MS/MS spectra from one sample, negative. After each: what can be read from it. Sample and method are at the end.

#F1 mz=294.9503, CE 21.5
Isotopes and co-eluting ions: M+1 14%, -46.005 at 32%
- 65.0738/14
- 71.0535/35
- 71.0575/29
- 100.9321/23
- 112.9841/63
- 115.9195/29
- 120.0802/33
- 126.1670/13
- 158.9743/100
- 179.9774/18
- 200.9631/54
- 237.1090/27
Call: Reads as inorganic or metal-containing ion. Confidence 0.80. RT = 27.8 min

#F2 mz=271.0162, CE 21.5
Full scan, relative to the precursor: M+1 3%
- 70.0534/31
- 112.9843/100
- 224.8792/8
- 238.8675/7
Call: Reads as inorganic or metal-containing ion. Confidence 0.80. RT = 27.8 min

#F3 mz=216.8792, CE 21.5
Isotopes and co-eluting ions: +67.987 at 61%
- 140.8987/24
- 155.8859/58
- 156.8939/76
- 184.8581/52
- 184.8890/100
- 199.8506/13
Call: Reads as inorganic or metal-containing ion. Confidence 0.80. RT = 27.8 min

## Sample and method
Sample origin: Solanum lycopersicum
Mass spectrometer: Thermo Q Exactive Plus Orbitrap
Preparation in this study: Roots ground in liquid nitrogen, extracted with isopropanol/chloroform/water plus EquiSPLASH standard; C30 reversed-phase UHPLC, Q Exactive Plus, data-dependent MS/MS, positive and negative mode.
Strain: Moneymaker
Method: C30 reversed phase, negative mode
Extract: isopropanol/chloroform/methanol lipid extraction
Material: roots
Treatment: control (no waterlogging)
Study: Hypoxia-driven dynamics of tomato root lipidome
